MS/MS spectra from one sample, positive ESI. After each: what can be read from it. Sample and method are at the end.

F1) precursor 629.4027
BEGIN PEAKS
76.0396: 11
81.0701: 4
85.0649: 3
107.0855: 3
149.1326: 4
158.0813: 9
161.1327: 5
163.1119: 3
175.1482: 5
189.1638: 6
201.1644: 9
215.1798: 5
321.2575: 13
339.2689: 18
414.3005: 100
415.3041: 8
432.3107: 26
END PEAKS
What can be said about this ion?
Likely formula C32H53NO10 ([M+NH4]+, ion C32H57N2O10+). tR 3.9 min.

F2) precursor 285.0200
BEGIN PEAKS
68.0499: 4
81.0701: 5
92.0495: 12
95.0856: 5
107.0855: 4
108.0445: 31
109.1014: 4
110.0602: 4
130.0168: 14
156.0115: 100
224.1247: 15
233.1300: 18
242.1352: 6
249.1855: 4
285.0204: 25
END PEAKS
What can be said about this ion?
[M+H]+ of C10H9ClN4O2S; best candidate, uncertain: Sulfachloropyridazine, Nc1ccc(S(=O)(=O)Nc2ccc(Cl)nn2)cc1. Class: Benzene and substituted derivatives. tR 4.3 min.
Structure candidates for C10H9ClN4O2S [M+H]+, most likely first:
- Sulfachloropyridazine, Nc1ccc(S(=O)(=O)Nc2ccc(Cl)nn2)cc1 0.58
- Sulfaclozine, Nc1ccc(S(=O)(=O)Nc2cncc(Cl)n2)cc1 0.37
- other 0.05
Peak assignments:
- m/z 285.0204 C10H10ClN4O2S+ precursor
- m/z 156.0115 C6H6NO2S+ (loss of C4H4ClN3)
- m/z 130.0168 C4H5ClN3+ (loss of C6H5NO2S)
- m/z 108.0445 C6H6NO+ (loss of C4H4ClN3OS)
- m/z 92.0495 C6H6N+ (loss of C4H4ClN3O2S)
- m/z 81.0701 C6H9+

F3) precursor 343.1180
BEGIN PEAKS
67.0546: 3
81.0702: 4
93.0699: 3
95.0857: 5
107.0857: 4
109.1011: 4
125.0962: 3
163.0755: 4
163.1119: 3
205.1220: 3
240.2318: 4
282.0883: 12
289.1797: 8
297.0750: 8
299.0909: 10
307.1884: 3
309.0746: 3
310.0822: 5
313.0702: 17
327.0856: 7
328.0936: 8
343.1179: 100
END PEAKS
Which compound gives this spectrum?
Likely zapotin, COc1cccc(OC)c1-c1cc(=O)c2c(OC)c(OC)ccc2o1 or a close isomer (C19H18O6, [M+H]+). tR 4.4 min.
Peak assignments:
- m/z 343.1179 C19H19O6+ precursor
- m/z 328.0936 C18H16O6+•
- m/z 327.0856 C18H15O6+ (loss of CH4)
- m/z 313.0702 C17H13O6+ (loss of C2H6)
- m/z 310.0822 C18H14O5+•
- m/z 309.0746 C18H13O5+ (loss of CH6O)
- m/z 299.0909 C17H15O5+ (loss of C2H4O)
- m/z 297.0750 C17H13O5+ (loss of C2H6O)
- m/z 282.0883 C17H14O4+•
- m/z 163.1119 C11H15O+ (loss of C8H4O5)
- m/z 163.0755 C10H11O2+ (loss of C9H8O4)
- m/z 109.1011 C8H13+
- m/z 107.0857 C8H11+
- m/z 95.0857 C7H11+
- m/z 93.0699 C7H9+
- m/z 81.0702 C6H9+
- m/z 67.0546 C5H7+

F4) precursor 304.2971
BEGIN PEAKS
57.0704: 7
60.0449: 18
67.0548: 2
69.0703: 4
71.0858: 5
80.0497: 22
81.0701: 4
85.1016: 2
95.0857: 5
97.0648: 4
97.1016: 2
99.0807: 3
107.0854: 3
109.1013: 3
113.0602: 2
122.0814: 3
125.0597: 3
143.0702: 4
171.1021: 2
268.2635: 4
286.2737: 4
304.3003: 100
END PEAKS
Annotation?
Low-mass fragments fit 99.0807 C6H11O+, 97.1016 C7H13+, 97.0648 C6H9O+, 95.0857 C7H11+, 85.1016 C6H13+, 81.0701 C6H9+, 80.0497 C5H6N+, 71.0858 C5H11+, 69.0703 C5H9+, 67.0548 C5H7+, 60.0449 C2H6NO+, 57.0704 C4H9+. tR 4.7 min.

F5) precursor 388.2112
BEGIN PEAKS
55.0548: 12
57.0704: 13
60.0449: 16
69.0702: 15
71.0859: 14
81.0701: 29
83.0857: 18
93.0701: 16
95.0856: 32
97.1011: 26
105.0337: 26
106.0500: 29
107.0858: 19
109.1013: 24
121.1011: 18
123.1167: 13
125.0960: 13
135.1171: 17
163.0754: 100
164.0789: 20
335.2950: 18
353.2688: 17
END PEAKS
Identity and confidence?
Ion formula C22H30NO5+; adduct and structure open. A better scan would help confirm this. tR 5.3 min.
Peak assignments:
- m/z 163.0754 C10H11O2+
- m/z 135.1171 C10H15+
- m/z 123.1167 C9H15+
- m/z 109.1013 C8H13+
- m/z 107.0858 C8H11+
- m/z 105.0337 C7H5O+
- m/z 97.1011 C7H13+
- m/z 95.0856 C7H11+
- m/z 93.0701 C7H9+
- m/z 83.0857 C6H11+
- m/z 81.0701 C6H9+
- m/z 71.0859 C5H11+
- m/z 69.0702 C5H9+
- m/z 57.0704 C4H9+
- m/z 55.0548 C4H7+

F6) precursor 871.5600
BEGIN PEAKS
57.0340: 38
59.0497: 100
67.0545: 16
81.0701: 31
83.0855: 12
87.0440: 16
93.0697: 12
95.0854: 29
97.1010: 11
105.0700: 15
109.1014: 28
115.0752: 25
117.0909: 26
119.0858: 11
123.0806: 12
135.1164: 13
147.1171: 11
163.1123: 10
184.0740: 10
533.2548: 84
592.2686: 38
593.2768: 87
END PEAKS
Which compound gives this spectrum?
Low-mass fragments fit 163.1123 C11H15O+, 147.1171 C11H15+, 135.1164 C10H15+, 123.0806 C8H11O+, 119.0858 C9H11+, 109.1014 C8H13+, 105.0700 C8H9+, 97.1010 C7H13+, 95.0854 C7H11+, 93.0697 C7H9+, 87.0440 C4H7O2+, 83.0855 C6H11+, 81.0701 C6H9+, 67.0545 C5H7+, 59.0497 C3H7O+, 57.0340 C3H5O+. tR 6.4 min.

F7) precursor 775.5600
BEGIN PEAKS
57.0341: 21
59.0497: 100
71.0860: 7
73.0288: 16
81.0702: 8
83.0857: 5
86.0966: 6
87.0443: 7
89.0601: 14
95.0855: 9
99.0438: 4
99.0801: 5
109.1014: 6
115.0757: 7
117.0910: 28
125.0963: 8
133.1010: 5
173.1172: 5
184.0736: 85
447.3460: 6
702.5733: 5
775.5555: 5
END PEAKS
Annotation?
Low-mass fragments fit 115.0757 C6H11O2+, 109.1014 C8H13+, 95.0855 C7H11+, 89.0601 C4H9O2+, 87.0443 C4H7O2+, 86.0966 C5H12N+, 81.0702 C6H9+, 73.0288 C3H5O2+, 71.0860 C5H11+, 59.0497 C3H7O+, 57.0341 C3H5O+. tR 6.7 min.

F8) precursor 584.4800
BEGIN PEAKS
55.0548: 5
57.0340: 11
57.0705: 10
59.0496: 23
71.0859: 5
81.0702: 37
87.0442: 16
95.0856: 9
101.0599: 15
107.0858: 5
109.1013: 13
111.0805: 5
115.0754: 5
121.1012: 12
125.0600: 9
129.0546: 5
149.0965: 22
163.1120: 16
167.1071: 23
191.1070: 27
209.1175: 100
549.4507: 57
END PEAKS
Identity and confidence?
Low-mass fragments fit 163.1120 C11H15O+, 149.0965 C10H13O+, 125.0600 C7H9O2+, 109.1013 C8H13+, 101.0599 C5H9O2+, 95.0856 C7H11+, 87.0442 C4H7O2+, 81.0702 C6H9+, 59.0496 C3H7O+, 57.0705 C4H9+, 57.0340 C3H5O+, 55.0548 C4H7+. tR 6.9 min.

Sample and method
Organism: Homo sapiens
MS platform: Q Exactive
Study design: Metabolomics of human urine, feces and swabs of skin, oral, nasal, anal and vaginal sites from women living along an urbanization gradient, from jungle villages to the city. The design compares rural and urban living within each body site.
Material: nasal cavity
Clinical group: healthy
Method: C18 positive ESI, Q Exactive
Extract: ethanol-water (9:1)
Data set: Amerindians UrbanizationGradient
MassIVE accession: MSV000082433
